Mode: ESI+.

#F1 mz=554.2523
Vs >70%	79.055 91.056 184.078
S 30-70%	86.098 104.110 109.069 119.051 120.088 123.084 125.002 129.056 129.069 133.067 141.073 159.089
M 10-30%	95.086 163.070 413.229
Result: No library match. Formula: undetermined. Losses from the precursor: C2H8NO4P to 413.229. Small ions: 95.086 C7H11+, 86.098 C5H12N+, 79.055 C6H7+. Often a marker: 86.098 (leucine or isoleucine immonium); isomers are possible. Retention time: 157 s.

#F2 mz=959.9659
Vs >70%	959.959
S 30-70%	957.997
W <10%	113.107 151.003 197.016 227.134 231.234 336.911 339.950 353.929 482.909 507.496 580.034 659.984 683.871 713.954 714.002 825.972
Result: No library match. Formula: undetermined. Small ions: 113.107 C6H13N2+. Retention time: 14 s.

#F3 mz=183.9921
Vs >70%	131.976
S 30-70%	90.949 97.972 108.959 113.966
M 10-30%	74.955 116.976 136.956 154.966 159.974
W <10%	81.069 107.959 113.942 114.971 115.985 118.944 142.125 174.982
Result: Reads as inorganic or metal-containing ion. Retention time: 584 s.

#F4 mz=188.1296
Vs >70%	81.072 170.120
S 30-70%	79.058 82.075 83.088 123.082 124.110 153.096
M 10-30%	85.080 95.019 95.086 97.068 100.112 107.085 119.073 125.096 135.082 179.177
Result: Ion C9H18NO3+, likely [M+H]+ of C9H17NO3; structure open. Retention time: 143 s.

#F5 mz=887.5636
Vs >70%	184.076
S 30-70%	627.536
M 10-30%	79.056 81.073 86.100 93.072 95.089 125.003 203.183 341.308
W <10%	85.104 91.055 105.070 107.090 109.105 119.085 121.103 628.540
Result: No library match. Formula: undetermined. Small ions: 121.103 C9H13+, 79.056 C6H7+. Retention time: 413 s.

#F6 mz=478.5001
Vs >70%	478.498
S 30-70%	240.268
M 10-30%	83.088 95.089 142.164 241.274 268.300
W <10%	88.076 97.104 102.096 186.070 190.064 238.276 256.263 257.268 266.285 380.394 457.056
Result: Tentative composition C32H64NO+. This scan alone may not settle the call. Retention time: 399 s.

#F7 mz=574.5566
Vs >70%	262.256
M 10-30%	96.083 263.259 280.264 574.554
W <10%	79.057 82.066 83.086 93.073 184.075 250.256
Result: Ion formula C38H72NO2+; adduct and structure open. Some main peaks are unassigned, so the spectrum may be mixed. Retention time: 390 s.

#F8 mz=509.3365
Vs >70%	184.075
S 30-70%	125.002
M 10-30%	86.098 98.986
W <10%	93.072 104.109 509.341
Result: Ion formula C24H50N2O7P+; adduct and structure open. This scan alone may not settle the call. Retention time: 172 s.
Assigned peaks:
509.341 C24H50N2O7P+ precursor
104.109 C5H14NO+
86.098 C5H12N+
Chance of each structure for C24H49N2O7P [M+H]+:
CCCCCCCCCCCCCCCC(=O)NC(COP(=O)([O-])OCC[N+](C)(C)C)C(=O)O: 0.11
none of these: 0.89

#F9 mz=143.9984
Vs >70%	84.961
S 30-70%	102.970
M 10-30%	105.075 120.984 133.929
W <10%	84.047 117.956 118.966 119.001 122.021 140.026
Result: Reads as inorganic or metal-containing ion. Retention time: 631 s.

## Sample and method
Organism or sample type: Mus musculus
Instrument: maXis
Preparation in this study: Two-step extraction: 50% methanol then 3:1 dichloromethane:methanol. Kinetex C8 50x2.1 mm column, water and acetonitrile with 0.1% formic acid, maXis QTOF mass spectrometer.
Material: heart tissue
Health: uninfected control
Study: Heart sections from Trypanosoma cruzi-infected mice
